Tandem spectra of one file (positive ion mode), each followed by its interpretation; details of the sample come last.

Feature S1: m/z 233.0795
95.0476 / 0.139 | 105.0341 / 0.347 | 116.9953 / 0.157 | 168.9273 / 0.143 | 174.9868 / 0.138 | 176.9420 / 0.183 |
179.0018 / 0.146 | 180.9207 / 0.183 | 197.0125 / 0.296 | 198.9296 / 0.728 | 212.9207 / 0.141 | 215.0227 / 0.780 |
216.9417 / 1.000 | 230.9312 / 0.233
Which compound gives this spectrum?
Likely inorganic or metal-containing ion. This scan alone may not settle the call. It comes off at 2 s.

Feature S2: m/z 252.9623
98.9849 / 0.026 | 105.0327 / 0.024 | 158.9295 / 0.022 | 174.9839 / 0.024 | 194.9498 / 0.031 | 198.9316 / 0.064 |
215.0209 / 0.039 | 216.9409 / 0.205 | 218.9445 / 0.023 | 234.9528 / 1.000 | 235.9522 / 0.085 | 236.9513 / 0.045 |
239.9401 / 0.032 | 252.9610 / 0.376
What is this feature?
Likely inorganic or metal-containing ion. It comes off at 3 s.

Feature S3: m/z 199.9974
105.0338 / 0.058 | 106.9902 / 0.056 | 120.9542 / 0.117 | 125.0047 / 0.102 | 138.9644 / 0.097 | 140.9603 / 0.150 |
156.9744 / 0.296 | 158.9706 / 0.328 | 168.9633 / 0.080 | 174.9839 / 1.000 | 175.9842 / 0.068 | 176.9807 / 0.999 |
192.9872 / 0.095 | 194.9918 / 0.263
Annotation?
Likely inorganic or metal-containing ion. It comes off at 8 s.

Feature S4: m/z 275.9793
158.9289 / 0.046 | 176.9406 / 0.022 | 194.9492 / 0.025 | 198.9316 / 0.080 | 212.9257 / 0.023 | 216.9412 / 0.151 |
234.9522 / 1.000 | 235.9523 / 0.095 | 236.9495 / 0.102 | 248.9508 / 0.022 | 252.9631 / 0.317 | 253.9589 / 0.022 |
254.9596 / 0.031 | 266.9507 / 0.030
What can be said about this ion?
Likely inorganic or metal-containing ion. It comes off at 8 s.

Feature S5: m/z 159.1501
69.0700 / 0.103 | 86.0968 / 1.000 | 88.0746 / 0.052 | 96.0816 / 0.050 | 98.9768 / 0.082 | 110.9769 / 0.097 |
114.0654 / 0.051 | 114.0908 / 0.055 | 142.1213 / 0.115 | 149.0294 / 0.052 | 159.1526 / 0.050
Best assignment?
Assigned ions: 142.1213 C8H16NO+, 114.0908 C6H12NO+, 96.0816 C6H10N+, 88.0746 C4H10NO+, 86.0968 C5H12N+, 69.0700 C5H9+. Ion C8H19N2O+, likely [M+H]+ of C8H18N2O; structure open. Likely class: Carboxylic acids and derivatives. It comes off at 18 s.

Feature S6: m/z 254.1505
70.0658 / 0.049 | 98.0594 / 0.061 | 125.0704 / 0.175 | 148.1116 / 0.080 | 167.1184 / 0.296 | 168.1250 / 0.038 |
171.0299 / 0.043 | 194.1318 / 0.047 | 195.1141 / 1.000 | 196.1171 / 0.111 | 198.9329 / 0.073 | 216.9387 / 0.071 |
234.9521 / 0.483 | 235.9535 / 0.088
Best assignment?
Ion C12H20N3O3+, likely [M+H]+ of C12H19N3O3; structure open. This scan alone may not settle the call. It comes off at 36 s.
Possible structures for C12H19N3O3 [M+H]+ (probability): CCCCC(=O)NC(Cc1cncn1C)C(=O)O (in silico), p=14%; CC(C)CC(=O)NC(Cc1cncn1C)C(=O)O (in silico), p=5%; none of these, p=81%

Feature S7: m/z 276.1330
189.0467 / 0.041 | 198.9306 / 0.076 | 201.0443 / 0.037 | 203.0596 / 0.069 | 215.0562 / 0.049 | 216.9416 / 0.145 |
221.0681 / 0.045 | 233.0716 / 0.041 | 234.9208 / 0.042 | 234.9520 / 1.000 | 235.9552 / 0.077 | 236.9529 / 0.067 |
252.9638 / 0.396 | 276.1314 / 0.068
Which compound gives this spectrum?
Likely inorganic or metal-containing ion. It comes off at 37 s.

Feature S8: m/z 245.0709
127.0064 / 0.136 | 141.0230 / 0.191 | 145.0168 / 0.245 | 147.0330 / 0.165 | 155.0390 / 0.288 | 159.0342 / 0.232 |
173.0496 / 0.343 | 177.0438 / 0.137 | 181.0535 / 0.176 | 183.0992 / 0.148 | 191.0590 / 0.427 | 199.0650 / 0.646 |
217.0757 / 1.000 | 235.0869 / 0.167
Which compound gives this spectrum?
Likely metal adduct ion. This scan alone may not settle the call. It comes off at 57 s.

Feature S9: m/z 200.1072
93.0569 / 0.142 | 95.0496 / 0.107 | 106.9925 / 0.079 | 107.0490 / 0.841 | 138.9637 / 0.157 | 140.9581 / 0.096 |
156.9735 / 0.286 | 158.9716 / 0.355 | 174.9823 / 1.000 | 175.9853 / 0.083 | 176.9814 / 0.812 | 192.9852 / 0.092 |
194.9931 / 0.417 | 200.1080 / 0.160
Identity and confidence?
Fragments: 107.0490 C7H7O+, 95.0496 C6H7O+. Ion C13H14NO+, likely [M+H]+ of C13H13NO; structure open. Some main peaks are unassigned, so the spectrum may be mixed. It comes off at 61 s.

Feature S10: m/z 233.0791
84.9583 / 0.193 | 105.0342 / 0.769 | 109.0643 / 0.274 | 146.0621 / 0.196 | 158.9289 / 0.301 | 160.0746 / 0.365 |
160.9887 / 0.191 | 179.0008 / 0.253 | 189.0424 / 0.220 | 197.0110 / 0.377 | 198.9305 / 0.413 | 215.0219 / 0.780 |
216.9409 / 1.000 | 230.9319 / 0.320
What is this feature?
Likely inorganic or metal-containing ion. This scan alone may not settle the call. It comes off at 65 s.

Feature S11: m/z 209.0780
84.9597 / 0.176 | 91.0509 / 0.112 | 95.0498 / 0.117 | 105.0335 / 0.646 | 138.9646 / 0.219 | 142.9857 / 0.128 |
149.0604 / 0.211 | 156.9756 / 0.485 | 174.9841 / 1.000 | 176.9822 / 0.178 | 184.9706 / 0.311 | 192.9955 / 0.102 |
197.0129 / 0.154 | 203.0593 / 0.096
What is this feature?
Likely inorganic or metal-containing ion. This scan alone may not settle the call. It comes off at 71 s.

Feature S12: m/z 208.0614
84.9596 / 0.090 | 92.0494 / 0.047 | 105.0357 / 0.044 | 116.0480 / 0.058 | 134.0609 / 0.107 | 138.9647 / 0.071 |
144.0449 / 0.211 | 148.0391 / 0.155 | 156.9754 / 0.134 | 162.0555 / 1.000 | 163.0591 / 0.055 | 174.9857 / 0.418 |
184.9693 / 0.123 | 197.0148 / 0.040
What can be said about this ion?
Likely calcium adduct ion: CaC7H15NO2Na+. It comes off at 86 s.

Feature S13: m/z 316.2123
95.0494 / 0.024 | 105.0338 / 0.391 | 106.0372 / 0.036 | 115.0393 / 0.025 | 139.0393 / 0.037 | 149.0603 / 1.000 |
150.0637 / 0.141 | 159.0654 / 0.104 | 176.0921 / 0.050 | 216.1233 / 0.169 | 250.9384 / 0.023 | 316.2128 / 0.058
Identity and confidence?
Tentative composition C16H30NO5+. This scan alone may not settle the call. It comes off at 94 s.
Possible structures for C16H29NO5 [M+H]+ (probability): COC(=O)CCC(=O)OCCN1C(C)(C)CC(O)CC1(C)C, p=26%; none of these, p=74%

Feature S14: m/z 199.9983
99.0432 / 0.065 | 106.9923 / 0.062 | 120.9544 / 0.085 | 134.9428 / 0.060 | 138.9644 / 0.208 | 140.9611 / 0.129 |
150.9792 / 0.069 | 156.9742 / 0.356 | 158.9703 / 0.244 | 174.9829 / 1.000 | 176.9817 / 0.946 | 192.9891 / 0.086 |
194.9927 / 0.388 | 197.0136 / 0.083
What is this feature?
Likely inorganic or metal-containing ion. It comes off at 98 s.

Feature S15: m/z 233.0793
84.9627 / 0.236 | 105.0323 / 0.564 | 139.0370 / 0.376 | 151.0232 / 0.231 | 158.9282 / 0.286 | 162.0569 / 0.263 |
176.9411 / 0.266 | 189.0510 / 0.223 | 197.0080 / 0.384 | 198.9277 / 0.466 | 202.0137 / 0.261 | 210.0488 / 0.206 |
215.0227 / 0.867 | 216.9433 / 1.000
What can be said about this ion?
Ion formula C11H14NaO4+; adduct and structure open. Another ion of the same compound would help confirm this. Some main peaks are unassigned, so the spectrum may be mixed. It comes off at 99 s.

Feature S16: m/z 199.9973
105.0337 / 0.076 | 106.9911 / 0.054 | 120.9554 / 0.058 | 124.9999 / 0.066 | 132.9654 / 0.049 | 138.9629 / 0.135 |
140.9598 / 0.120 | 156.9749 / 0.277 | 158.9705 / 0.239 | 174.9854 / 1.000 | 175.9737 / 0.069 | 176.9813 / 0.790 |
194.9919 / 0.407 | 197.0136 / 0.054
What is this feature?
Likely inorganic or metal-containing ion. It comes off at 100 s.

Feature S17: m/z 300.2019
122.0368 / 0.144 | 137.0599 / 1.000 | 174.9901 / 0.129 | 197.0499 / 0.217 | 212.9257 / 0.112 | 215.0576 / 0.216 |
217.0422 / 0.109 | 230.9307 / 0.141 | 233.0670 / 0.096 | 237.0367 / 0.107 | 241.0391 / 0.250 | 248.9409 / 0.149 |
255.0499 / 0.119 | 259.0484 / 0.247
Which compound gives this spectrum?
Tentative composition C12H30NO7+. This scan alone may not settle the call. Some main peaks are unassigned, so the spectrum may be mixed. It comes off at 107 s.

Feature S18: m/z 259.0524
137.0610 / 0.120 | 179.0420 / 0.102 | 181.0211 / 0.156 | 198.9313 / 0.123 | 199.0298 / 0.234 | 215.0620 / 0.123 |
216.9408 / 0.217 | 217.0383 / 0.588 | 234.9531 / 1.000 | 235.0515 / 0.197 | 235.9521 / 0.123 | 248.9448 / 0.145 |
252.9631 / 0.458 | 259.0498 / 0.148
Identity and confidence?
Mass differences fit CO2 to 215.0620, C2H4O2 to 199.0298. It comes off at 108 s.

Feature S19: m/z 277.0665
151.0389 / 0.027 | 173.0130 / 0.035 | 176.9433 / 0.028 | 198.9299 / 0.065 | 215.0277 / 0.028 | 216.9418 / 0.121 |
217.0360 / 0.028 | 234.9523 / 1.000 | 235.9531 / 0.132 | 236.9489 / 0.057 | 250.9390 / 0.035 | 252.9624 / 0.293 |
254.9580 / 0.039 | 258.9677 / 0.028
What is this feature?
Likely inorganic or metal-containing ion. It comes off at 110 s.

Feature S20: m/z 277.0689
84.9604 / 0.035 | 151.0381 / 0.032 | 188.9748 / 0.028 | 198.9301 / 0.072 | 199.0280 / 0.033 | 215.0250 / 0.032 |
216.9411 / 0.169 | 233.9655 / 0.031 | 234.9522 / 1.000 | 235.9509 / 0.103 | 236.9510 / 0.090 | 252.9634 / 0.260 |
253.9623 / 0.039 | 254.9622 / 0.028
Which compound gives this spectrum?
Likely inorganic or metal-containing ion. It comes off at 111 s.

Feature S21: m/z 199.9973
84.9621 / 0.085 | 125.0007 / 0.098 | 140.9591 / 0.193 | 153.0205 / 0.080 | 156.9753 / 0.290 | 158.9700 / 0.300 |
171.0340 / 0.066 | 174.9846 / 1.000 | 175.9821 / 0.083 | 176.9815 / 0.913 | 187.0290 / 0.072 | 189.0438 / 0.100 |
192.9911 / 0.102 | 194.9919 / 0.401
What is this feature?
Likely inorganic or metal-containing ion. It comes off at 111 s.

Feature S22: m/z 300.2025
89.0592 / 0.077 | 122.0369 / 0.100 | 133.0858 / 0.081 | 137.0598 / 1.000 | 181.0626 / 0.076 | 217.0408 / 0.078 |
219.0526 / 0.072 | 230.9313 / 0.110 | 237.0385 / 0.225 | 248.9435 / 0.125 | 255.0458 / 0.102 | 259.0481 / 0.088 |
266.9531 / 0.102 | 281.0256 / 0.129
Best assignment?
[M+NH4]+ of C12H26O7, probably Hexaethylene glycol, OCCOCCOCCOCCOCCOCCO. This scan alone may not settle the call. It comes off at 118 s.
Possible structures for C12H26O7 [M+NH4]+ (probability): Hexaethylene glycol, OCCOCCOCCOCCOCCOCCO, p=78%; none of these, p=22%

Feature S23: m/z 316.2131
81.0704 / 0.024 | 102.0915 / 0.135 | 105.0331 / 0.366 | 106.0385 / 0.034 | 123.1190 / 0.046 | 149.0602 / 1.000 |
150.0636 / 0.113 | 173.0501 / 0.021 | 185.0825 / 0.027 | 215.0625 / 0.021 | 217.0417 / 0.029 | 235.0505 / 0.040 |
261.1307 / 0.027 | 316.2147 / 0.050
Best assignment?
Tentative composition C16H30NO5+. This scan alone may not settle the call. It comes off at 128 s.

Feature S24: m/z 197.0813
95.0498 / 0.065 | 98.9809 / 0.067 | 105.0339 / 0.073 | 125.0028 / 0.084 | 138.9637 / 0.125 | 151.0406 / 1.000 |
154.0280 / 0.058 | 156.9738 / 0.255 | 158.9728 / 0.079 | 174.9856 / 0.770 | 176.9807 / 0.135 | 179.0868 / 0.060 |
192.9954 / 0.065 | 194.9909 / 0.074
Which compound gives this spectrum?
Mass differences fit C2H6O to 151.0406. Fragments: 151.0406 C8H7O3+, 105.0339 C7H5O+, 95.0498 C6H7O+. Tentative composition C10H13O4+. Some main peaks are unassigned, so the spectrum may be mixed. It comes off at 128 s.

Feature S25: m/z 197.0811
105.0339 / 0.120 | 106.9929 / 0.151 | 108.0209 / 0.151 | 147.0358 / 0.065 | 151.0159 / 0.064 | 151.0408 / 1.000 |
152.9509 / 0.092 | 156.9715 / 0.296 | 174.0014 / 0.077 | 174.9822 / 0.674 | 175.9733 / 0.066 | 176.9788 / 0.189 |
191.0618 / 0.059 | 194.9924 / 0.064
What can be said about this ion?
Mass differences fit C2H6O to 151.0408. Fragments: 151.0408 C8H7O3+, 105.0339 C7H5O+. Tentative composition C10H13O4+. Some main peaks are unassigned, so the spectrum may be mixed. It comes off at 129 s.

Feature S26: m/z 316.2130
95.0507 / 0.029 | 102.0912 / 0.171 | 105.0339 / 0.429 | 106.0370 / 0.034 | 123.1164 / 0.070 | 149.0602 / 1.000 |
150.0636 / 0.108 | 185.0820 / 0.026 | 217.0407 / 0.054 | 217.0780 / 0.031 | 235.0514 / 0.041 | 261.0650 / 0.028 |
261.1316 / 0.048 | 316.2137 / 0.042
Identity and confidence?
Tentative composition C16H30NO5+. This scan alone may not settle the call. It comes off at 131 s.

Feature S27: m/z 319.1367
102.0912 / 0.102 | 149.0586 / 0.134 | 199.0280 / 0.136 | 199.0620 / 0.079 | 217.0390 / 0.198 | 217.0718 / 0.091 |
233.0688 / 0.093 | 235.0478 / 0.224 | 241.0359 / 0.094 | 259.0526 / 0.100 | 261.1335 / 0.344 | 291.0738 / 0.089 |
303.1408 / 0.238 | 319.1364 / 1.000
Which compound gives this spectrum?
Tentative composition C12H24NaO8+. This scan alone may not settle the call. It comes off at 132 s.

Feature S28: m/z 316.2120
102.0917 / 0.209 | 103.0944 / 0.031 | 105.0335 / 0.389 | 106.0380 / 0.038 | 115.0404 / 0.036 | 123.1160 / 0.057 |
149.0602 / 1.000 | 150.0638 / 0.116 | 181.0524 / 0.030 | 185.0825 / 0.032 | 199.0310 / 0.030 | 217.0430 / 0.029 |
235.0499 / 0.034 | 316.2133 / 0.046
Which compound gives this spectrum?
Tentative composition C16H30NO5+. This scan alone may not settle the call. It comes off at 132 s.

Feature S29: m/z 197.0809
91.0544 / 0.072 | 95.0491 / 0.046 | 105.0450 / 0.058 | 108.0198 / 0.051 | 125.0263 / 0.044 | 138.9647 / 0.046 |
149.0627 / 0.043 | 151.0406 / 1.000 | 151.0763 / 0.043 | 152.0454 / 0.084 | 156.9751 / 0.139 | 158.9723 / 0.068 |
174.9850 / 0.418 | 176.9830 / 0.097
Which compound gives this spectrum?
Mass differences fit C2H6O to 151.0406. Assigned ions: 151.0406 C8H7O3+, 91.0544 C7H7+. Tentative composition C10H13O4+. It comes off at 137 s.
Possible structures for C10H12O4 [M+H]+ (probability): Ethyl vanillate, CCOC(=O)c1ccc(O)c(OC)c1, p=29%; none of these, p=71%

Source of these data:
Organism: Homo sapiens
Mass spectrometer: impact
Material: Urine
Method: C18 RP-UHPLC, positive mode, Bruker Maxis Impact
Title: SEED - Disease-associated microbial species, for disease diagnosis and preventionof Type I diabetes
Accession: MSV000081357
